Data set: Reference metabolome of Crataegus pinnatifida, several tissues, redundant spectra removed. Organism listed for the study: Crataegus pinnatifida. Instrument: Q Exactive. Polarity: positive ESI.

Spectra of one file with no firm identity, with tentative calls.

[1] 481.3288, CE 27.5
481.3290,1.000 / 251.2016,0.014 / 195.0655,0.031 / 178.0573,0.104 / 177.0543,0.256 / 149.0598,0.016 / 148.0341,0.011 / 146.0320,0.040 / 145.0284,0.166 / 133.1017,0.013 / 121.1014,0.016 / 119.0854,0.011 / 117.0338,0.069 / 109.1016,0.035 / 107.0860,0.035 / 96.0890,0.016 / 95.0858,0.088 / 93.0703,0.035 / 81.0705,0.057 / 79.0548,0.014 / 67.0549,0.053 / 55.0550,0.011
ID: Small ions: 133.1017 C10H13+, 121.1014 C9H13+, 109.1016 C8H13+, 107.0860 C8H11+, 95.0858 C7H11+, 93.0703 C7H9+, 81.0705 C6H9+, 79.0548 C6H7+.

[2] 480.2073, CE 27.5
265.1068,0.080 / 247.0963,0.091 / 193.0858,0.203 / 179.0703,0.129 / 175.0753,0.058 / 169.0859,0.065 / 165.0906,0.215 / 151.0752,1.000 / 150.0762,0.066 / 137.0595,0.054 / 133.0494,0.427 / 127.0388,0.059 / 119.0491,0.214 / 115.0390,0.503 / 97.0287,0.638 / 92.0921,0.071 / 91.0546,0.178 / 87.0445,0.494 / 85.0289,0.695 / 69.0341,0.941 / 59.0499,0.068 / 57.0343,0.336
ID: [M+NH4]+ of C20H30O12; a weak lead is COc1cc(CCOC2OC(COC3OCC(O)(CO)C3O)C(O)C(O)C2O)ccc1O or something close to it.
Peak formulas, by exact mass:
  247.0963: C14H15O4+
  193.0858: C11H13O3+
  179.0703: C10H11O3+
  175.0753: C11H11O2+
  169.0859: C9H13O3+
  165.0906: C10H13O2+
  151.0752: C9H11O2+
  150.0762: C5H12NO4+
  137.0595: C8H9O2+
  133.0494: C5H9O4+
  127.0388: C6H7O3+
  119.0491: C8H7O+
  115.0390: C5H7O3+
  97.0287: C5H5O2+
  91.0546: C7H7+
  87.0445: C4H7O2+
  85.0289: C4H5O2+
  69.0341: C4H5O+
  59.0499: C3H7O+
  57.0343: C3H5O+
Structure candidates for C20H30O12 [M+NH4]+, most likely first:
  COc1cc(CCOC2OC(COC3OCC(O)(CO)C3O)C(O)C(O)C2O)ccc1O (0.14)
  COc1cc(CCO)ccc1OC1OC(COC2OCC(O)(CO)C2O)C(O)C(O)C1O (0.05)
  none of these (0.81)

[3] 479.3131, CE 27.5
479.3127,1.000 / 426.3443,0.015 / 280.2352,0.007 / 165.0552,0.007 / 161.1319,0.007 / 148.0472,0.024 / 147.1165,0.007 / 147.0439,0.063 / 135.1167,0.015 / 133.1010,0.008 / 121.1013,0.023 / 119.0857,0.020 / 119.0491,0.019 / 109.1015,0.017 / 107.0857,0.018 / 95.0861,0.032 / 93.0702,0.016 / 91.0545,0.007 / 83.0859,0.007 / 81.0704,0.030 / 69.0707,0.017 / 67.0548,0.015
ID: Small ions: 147.1165 C11H15+, 135.1167 C10H15+, 133.1010 C10H13+, 121.1013 C9H13+, 119.0857 C9H11+, 109.1015 C8H13+, 107.0857 C8H11+, 95.0861 C7H11+, 93.0702 C7H9+, 91.0545 C7H7+, 83.0859 C6H11+, 81.0704 C6H9+.

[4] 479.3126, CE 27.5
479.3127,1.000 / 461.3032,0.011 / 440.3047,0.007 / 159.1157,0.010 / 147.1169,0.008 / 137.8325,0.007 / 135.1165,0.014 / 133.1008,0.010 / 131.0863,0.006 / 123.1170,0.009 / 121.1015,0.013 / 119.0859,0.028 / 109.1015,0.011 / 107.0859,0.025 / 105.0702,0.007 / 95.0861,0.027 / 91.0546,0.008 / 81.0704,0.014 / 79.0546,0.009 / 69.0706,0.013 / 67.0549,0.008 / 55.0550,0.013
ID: Tentative composition C29H44NaO4+.
Peak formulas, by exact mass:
  479.3127: C29H44NaO4+ (precursor)
  461.3032: C29H42NaO3+
  147.1169: C11H15+
  135.1165: C10H15+
  133.1008: C10H13+
  131.0863: C10H11+
  123.1170: C9H15+
  121.1015: C9H13+
  119.0859: C9H11+
  109.1015: C8H13+
  107.0859: C8H11+
  105.0702: C8H9+
  95.0861: C7H11+
  91.0546: C7H7+
  81.0704: C6H9+
  79.0546: C6H7+
  69.0706: C5H9+
  67.0549: C5H7+
  55.0550: C4H7+

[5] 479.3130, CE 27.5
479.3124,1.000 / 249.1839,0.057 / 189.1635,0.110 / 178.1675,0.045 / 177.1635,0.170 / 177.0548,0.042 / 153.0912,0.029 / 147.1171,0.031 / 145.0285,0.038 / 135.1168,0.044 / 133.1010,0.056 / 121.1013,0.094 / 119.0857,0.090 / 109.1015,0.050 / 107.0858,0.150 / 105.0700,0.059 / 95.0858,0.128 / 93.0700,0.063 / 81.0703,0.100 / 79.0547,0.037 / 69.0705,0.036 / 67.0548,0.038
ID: Small ions: 153.0912 C9H13O2+, 147.1171 C11H15+, 135.1168 C10H15+, 133.1010 C10H13+, 121.1013 C9H13+, 119.0857 C9H11+, 109.1015 C8H13+, 107.0858 C8H11+, 105.0700 C8H9+, 95.0858 C7H11+, 93.0700 C7H9+, 81.0703 C6H9+, 79.0547 C6H7+, 67.0548 C5H7+. Tentative formulas, best first: C24H48O7P+ (88% of fragment height); C29H44NaO4+ (88% of fragment height).

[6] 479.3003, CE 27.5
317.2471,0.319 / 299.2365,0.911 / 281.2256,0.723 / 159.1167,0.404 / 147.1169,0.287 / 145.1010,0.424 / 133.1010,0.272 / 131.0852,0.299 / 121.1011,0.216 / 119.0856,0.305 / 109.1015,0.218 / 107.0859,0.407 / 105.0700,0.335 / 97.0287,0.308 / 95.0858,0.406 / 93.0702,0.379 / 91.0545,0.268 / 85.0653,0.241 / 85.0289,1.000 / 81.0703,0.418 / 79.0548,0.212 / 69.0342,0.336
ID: [M+H]+ of C27H42O7; a weak lead is pregnenolone 3-glucoside, CC(=O)C1CCC2C3CC=C4CC(OC5OC(CO)C(O)C(O)C5O)CCC4(C)C3CCC12C or something close to it.
Peak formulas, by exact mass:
  317.2471: C21H33O2+
  299.2365: C21H31O+
  281.2256: C21H29+
  159.1167: C12H15+
  147.1169: C11H15+
  145.1010: C11H13+
  133.1010: C10H13+
  131.0852: C10H11+
  121.1011: C9H13+
  119.0856: C9H11+
  109.1015: C8H13+
  107.0859: C8H11+
  105.0700: C8H9+
  97.0287: C5H5O2+
  95.0858: C7H11+
  93.0702: C7H9+
  91.0545: C7H7+
  85.0653: C5H9O+
  85.0289: C4H5O2+
  81.0703: C6H9+
  79.0548: C6H7+
  69.0342: C4H5O+
Structure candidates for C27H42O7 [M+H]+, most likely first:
  pregnenolone 3-glucoside, CC(=O)C1CCC2C3CC=C4CC(OC5OC(CO)C(O)C(O)C5O)CCC4(C)C3CCC12C (0.30)
  none of these (0.70)

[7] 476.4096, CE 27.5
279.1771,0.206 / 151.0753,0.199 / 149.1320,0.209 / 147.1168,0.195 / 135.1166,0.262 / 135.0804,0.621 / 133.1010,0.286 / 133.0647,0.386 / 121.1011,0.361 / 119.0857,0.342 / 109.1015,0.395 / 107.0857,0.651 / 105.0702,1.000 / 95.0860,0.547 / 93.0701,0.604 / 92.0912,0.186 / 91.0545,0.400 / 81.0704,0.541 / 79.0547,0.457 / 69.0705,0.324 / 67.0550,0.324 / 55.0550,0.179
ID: Likely formula C30H50O3 ([M+NH4]+, ion C30H54NO3+).
Peak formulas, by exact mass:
  151.0753: C9H11O2+
  149.1320: C11H17+
  147.1168: C11H15+
  135.1166: C10H15+
  135.0804: C9H11O+
  133.1010: C10H13+
  133.0647: C9H9O+
  121.1011: C9H13+
  119.0857: C9H11+
  109.1015: C8H13+
  107.0857: C8H11+
  105.0702: C8H9+
  95.0860: C7H11+
  93.0701: C7H9+
  91.0545: C7H7+
  81.0704: C6H9+
  79.0547: C6H7+
  69.0705: C5H9+
  67.0550: C5H7+
  55.0550: C4H7+

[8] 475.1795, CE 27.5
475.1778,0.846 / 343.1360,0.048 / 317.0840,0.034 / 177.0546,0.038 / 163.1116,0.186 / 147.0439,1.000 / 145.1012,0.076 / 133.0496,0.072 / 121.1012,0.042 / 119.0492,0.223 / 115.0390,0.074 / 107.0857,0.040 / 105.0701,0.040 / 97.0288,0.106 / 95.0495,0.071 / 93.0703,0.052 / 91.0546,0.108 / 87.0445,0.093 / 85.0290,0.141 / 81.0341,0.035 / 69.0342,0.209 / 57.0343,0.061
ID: Small ions: 163.1116 C11H15O+, 145.1012 C11H13+, 133.0496 C5H9O4+, 115.0390 C5H7O3+, 97.0288 C5H5O2+, 95.0495 C6H7O+, 93.0703 C7H9+, 91.0546 C7H7+, 87.0445 C4H7O2+, 85.0290 C4H5O2+. Tentative formulas, best first: C21H31O12+ (83% of fragment height).

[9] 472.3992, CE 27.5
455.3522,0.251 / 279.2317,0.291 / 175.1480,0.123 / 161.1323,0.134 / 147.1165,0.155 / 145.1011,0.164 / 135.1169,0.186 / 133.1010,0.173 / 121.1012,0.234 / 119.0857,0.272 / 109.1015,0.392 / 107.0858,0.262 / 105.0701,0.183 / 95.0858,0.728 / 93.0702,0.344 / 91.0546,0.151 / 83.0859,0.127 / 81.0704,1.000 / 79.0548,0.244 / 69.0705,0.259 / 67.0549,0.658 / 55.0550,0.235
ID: Likely formula C27H50O5 ([M+NH4]+, ion C27H54NO5+).
Peak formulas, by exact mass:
  175.1480: C13H19+
  161.1323: C12H17+
  147.1165: C11H15+
  145.1011: C11H13+
  135.1169: C10H15+
  133.1010: C10H13+
  121.1012: C9H13+
  119.0857: C9H11+
  109.1015: C8H13+
  107.0858: C8H11+
  105.0701: C8H9+
  95.0858: C7H11+
  93.0702: C7H9+
  91.0546: C7H7+
  83.0859: C6H11+
  81.0704: C6H9+
  79.0548: C6H7+
  69.0705: C5H9+
  67.0549: C5H7+
  55.0550: C4H7+

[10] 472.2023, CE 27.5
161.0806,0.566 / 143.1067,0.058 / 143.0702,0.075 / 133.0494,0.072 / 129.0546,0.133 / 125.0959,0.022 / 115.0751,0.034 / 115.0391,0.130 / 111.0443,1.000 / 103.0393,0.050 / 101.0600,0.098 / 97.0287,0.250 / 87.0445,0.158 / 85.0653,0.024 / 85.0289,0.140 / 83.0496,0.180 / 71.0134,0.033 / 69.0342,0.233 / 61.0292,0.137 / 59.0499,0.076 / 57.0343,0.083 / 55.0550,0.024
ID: Likely formula C18H30O13 ([M+NH4]+, ion C18H34NO13+).
Peak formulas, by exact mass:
  161.0806: C7H13O4+
  143.1067: C8H15O2+
  143.0702: C7H11O3+
  133.0494: C5H9O4+
  129.0546: C6H9O3+
  115.0391: C5H7O3+
  111.0443: C6H7O2+
  103.0393: C4H7O3+
  101.0600: C5H9O2+
  97.0287: C5H5O2+
  87.0445: C4H7O2+
  85.0289: C4H5O2+
  83.0496: C5H7O+
  69.0342: C4H5O+
  61.0292: C2H5O2+
  59.0499: C3H7O+
  57.0343: C3H5O+

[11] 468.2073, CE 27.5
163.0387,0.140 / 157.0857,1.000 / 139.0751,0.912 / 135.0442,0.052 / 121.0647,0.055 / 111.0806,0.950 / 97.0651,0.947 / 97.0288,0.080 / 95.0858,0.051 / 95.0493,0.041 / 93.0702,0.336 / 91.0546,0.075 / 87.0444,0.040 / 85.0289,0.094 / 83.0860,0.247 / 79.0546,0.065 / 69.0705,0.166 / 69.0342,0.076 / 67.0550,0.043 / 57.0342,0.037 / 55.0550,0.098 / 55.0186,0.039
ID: Likely formula C19H30O12 ([M+NH4]+, ion C19H34NO12+).
Peak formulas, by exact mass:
  163.0387: C9H7O3+
  157.0857: C8H13O3+
  139.0751: C8H11O2+
  135.0442: C8H7O2+
  121.0647: C8H9O+
  111.0806: C7H11O+
  97.0651: C6H9O+
  97.0288: C5H5O2+
  95.0858: C7H11+
  95.0493: C6H7O+
  93.0702: C7H9+
  91.0546: C7H7+
  87.0444: C4H7O2+
  85.0289: C4H5O2+
  83.0860: C6H11+
  79.0546: C6H7+
  69.0705: C5H9+
  69.0342: C4H5O+
  67.0550: C5H7+
  55.0550: C4H7+

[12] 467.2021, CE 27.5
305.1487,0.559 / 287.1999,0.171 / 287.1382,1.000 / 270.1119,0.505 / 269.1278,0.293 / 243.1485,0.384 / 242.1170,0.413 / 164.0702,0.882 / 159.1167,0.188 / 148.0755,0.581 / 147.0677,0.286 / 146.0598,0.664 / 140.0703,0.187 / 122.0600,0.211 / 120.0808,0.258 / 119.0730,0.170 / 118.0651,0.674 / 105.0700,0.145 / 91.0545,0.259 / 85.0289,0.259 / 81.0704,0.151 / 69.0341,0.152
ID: Tentative composition C22H31N2O9+.
Peak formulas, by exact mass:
  287.1999: C19H27O2+
  287.1382: C16H19N2O3+
  270.1119: C16H16NO3+
  269.1278: C16H17N2O2+
  243.1485: C15H19N2O+
  242.1170: C15H16NO2+
  164.0702: C9H10NO2+
  159.1167: C12H15+
  148.0755: C9H10NO+
  147.0677: C9H9NO+•
  146.0598: C9H8NO+
  140.0703: C7H10NO2+
  122.0600: C7H8NO+
  120.0808: C8H10N+
  119.0730: C8H9N+•
  118.0651: C8H8N+
  105.0700: C8H9+
  91.0545: C7H7+
  85.0289: C4H5O2+
  81.0704: C6H9+
  69.0341: C4H5O+

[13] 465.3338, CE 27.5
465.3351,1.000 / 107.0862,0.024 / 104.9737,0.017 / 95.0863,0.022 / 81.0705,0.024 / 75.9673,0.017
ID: Tentative composition C29H46NaO3+.
Peak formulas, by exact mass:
  465.3351: C29H46NaO3+ (precursor)
  107.0862: C8H11+
  95.0863: C7H11+
  81.0705: C6H9+
Structure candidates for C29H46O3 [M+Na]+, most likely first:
  7-dehydroporiferasterol peroxide, CCC(C=CC(C)C1CCC2C1(C)CCC1C23C=CC2(CC(O)CCC12C)OO3)C(C)C (0.28)
  5alpha,8alpha-epidioxysterol, CC(C)C(C)C1CC1C(C)C1CCC2C1(C)CCC1C23C=CC2(CC(O)CCC12C)OO3 (0.08)
  none of these (0.64)

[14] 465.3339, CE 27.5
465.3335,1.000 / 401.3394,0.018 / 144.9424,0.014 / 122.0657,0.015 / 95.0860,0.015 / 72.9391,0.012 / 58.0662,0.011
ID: Tentative composition C29H46NaO3+.

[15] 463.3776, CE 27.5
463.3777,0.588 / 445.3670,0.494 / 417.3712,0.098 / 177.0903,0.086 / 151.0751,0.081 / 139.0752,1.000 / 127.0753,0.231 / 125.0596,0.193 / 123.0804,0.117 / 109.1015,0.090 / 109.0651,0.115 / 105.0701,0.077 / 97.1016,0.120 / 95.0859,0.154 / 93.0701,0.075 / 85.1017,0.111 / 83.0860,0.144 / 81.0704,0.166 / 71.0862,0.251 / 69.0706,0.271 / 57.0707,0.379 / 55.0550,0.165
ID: Likely formula C29H50O4 ([M+H]+, ion C29H51O4+).
Peak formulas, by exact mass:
  463.3777: C29H51O4+ (precursor)
  445.3670: C29H49O3+
  177.0903: C11H13O2+
  151.0751: C9H11O2+
  139.0752: C8H11O2+
  127.0753: C7H11O2+
  125.0596: C7H9O2+
  123.0804: C8H11O+
  109.1015: C8H13+
  109.0651: C7H9O+
  105.0701: C8H9+
  97.1016: C7H13+
  95.0859: C7H11+
  93.0701: C7H9+
  85.1017: C6H13+
  83.0860: C6H11+
  81.0704: C6H9+
  71.0862: C5H11+
  69.0706: C5H9+
  57.0707: C4H9+
  55.0550: C4H7+
Structure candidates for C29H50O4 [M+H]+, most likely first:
  Alpha-Tocospiro A, CC(=O)C1(O)C(C)=C(C)C(=O)C12CCC(C)(CCCC(C)CCCC(C)CCCC(C)C)O2 (0.15)
  CC(=O)C12OC(C)(CCCC(C)CCCC(C)CCCC(C)C)CCC1(O)C(=O)C(C)=C2C (0.09)
  CC1=C(CCC(C)(O)CCCC(C)CCCC(C)CCCC(C)C)C(=O)C2(C)OC2(C)C1=O (0.05)
  CC1=C(C)C(=O)C2(C)OC(C)(CCCC(C)CCCC(C)CCCC(C)C)CCC2(O)C1=O (0.04)
  CC1=C(C)C(=O)C2(CCC(C)(O)CCCC(C)CCCC(C)CCCC(C)C)OC2(C)C1=O (0.04)
  none of these (0.63)

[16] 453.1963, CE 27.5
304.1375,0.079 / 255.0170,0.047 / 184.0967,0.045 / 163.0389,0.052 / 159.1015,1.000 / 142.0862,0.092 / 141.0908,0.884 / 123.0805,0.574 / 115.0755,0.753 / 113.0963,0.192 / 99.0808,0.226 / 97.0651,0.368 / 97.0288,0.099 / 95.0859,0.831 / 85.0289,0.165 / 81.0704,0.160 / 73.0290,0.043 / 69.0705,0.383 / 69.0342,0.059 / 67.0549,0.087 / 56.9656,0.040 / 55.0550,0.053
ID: [M+H]+ of C19H32O12; a weak lead is CC(OC1OC(COC2OCC(O)(CO)C2O)C(O)C(O)C1O)C1CC(=O)OC1(C)C or something close to it.
Peak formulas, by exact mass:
  163.0389: C9H7O3+
  159.1015: C8H15O3+
  141.0908: C8H13O2+
  123.0805: C8H11O+
  115.0755: C6H11O2+
  113.0963: C7H13O+
  99.0808: C6H11O+
  97.0651: C6H9O+
  97.0288: C5H5O2+
  95.0859: C7H11+
  85.0289: C4H5O2+
  81.0704: C6H9+
  73.0290: C3H5O2+
  69.0705: C5H9+
  69.0342: C4H5O+
  67.0549: C5H7+
  55.0550: C4H7+
Structure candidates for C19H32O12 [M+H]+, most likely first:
  CC(OC1OC(COC2OCC(O)(CO)C2O)C(O)C(O)C1O)C1CC(=O)OC1(C)C (0.26)
  none of these (0.74)

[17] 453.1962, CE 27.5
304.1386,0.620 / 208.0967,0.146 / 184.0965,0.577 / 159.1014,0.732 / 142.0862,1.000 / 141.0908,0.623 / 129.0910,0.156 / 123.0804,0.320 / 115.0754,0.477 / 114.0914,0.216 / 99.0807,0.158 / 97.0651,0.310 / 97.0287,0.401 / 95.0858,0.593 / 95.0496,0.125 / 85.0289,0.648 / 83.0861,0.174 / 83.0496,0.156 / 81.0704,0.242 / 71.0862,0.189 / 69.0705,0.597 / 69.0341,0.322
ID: Likely formula C19H32O12 ([M+H]+, ion C19H33O12+).
Peak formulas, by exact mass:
  159.1014: C8H15O3+
  141.0908: C8H13O2+
  129.0910: C7H13O2+
  123.0804: C8H11O+
  115.0754: C6H11O2+
  99.0807: C6H11O+
  97.0651: C6H9O+
  97.0287: C5H5O2+
  95.0858: C7H11+
  95.0496: C6H7O+
  85.0289: C4H5O2+
  83.0861: C6H11+
  83.0496: C5H7O+
  81.0704: C6H9+
  71.0862: C5H11+
  69.0705: C5H9+
  69.0341: C4H5O+
Structure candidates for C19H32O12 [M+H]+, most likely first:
  CC(OC1OC(COC2OCC(O)(CO)C2O)C(O)C(O)C1O)C1CC(=O)OC1(C)C (0.26)
  none of these (0.74)

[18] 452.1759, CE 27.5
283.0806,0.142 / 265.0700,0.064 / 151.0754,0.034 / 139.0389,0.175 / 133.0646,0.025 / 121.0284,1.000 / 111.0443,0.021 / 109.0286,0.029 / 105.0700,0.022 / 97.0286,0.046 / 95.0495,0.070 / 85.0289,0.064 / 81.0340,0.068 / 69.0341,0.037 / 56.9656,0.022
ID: [M+NH4]+ of C18H26O12; a weak lead is O=C(OCC1OC(OCC(O)C(O)C(O)CO)C(O)C(O)C1O)c1ccc(O)cc1 or something close to it. Likely class: Fatty Acyls.
Peak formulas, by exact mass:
  139.0389: C7H7O3+
  121.0284: C7H5O2+
  97.0286: C5H5O2+
  95.0495: C6H7O+
  85.0289: C4H5O2+
  81.0340: C5H5O+
Structure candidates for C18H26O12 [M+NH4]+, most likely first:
  O=C(OCC1OC(OCC(O)C(O)C(O)CO)C(O)C(O)C1O)c1ccc(O)cc1 (0.13)
  none of these (0.87)

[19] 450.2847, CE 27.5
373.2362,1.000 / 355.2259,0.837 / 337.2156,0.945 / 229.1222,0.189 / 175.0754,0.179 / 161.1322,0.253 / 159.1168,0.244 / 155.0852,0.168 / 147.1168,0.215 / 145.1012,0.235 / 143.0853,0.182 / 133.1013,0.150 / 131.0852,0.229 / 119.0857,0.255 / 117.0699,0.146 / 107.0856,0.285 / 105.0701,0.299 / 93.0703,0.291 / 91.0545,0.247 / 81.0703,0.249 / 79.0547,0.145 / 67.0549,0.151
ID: Likely formula C25H36O6 ([M+NH4]+, ion C25H40NO6+).
Peak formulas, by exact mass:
  355.2259: C23H31O3+
  337.2156: C23H29O2+
  229.1222: C15H17O2+
  175.0754: C11H11O2+
  161.1322: C12H17+
  159.1168: C12H15+
  155.0852: C12H11+
  147.1168: C11H15+
  145.1012: C11H13+
  143.0853: C11H11+
  133.1013: C10H13+
  131.0852: C10H11+
  119.0857: C9H11+
  117.0699: C9H9+
  107.0856: C8H11+
  105.0701: C8H9+
  93.0703: C7H9+
  91.0545: C7H7+
  81.0703: C6H9+
  79.0547: C6H7+
  67.0549: C5H7+

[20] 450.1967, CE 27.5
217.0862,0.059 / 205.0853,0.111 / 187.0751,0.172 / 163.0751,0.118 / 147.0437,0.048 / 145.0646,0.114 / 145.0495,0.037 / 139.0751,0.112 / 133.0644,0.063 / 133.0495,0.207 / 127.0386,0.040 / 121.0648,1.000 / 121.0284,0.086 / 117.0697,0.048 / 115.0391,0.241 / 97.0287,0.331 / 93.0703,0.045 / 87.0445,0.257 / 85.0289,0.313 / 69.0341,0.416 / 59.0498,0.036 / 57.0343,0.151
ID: Likely osmanthuside H, OCC1(O)COC(OCC2OC(OCCc3ccc(O)cc3)C(O)C(O)C2O)C1O or a close isomer (C19H28O11, [M+NH4]+).
Peak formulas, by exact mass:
  217.0862: C13H13O3+
  205.0853: C12H13O3+
  187.0751: C12H11O2+
  163.0751: C10H11O2+
  147.0437: C9H7O2+
  145.0646: C10H9O+
  139.0751: C8H11O2+
  133.0644: C9H9O+
  133.0495: C5H9O4+
  127.0386: C6H7O3+
  121.0648: C8H9O+
  121.0284: C7H5O2+
  117.0697: C9H9+
  115.0391: C5H7O3+
  97.0287: C5H5O2+
  93.0703: C7H9+
  87.0445: C4H7O2+
  85.0289: C4H5O2+
  69.0341: C4H5O+
  57.0343: C3H5O+

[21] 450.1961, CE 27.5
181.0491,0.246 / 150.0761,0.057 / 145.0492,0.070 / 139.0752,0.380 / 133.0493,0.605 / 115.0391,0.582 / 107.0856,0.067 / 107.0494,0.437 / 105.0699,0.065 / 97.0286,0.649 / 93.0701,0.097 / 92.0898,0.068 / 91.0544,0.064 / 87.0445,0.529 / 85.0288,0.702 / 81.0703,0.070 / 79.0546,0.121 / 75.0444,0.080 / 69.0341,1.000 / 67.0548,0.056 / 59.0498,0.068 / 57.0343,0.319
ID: [M+NH4]+ of C19H28O11; a weak lead is COc1cc(C)ccc1OC1OC(COC2OCC(O)(CO)C2O)C(O)C(O)C1O or something close to it.
Peak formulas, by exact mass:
  181.0491: C9H9O4+
  150.0761: C5H12NO4+
  145.0492: C6H9O4+
  139.0752: C8H11O2+
  133.0493: C5H9O4+
  115.0391: C5H7O3+
  107.0856: C8H11+
  107.0494: C7H7O+
  105.0699: C8H9+
  97.0286: C5H5O2+
  93.0701: C7H9+
  91.0544: C7H7+
  87.0445: C4H7O2+
  85.0288: C4H5O2+
  81.0703: C6H9+
  79.0546: C6H7+
  75.0444: C3H7O2+
  69.0341: C4H5O+
  67.0548: C5H7+
  59.0498: C3H7O+
  57.0343: C3H5O+
Structure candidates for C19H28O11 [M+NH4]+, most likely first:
  COc1cc(C)ccc1OC1OC(COC2OCC(O)(CO)C2O)C(O)C(O)C1O (0.39)
  none of these (0.61)

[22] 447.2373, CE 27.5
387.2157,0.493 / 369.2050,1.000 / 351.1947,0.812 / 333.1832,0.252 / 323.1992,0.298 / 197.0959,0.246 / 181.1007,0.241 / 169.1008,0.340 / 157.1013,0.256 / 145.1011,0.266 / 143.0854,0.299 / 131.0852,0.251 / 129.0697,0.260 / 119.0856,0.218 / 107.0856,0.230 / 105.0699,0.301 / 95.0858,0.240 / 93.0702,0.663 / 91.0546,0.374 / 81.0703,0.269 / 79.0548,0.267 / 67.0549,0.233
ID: Likely formula C25H34O7 ([M+H]+, ion C25H35O7+). Likely class: Steroids and steroid derivatives.
Peak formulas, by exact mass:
  387.2157: C23H31O5+
  351.1947: C23H27O3+
  197.0959: C14H13O+
  181.1007: C14H13+
  169.1008: C13H13+
  157.1013: C12H13+
  145.1011: C11H13+
  143.0854: C11H11+
  131.0852: C10H11+
  129.0697: C10H9+
  119.0856: C9H11+
  107.0856: C8H11+
  105.0699: C8H9+
  95.0858: C7H11+
  93.0702: C7H9+
  91.0546: C7H7+
  81.0703: C6H9+
  79.0548: C6H7+
  67.0549: C5H7+
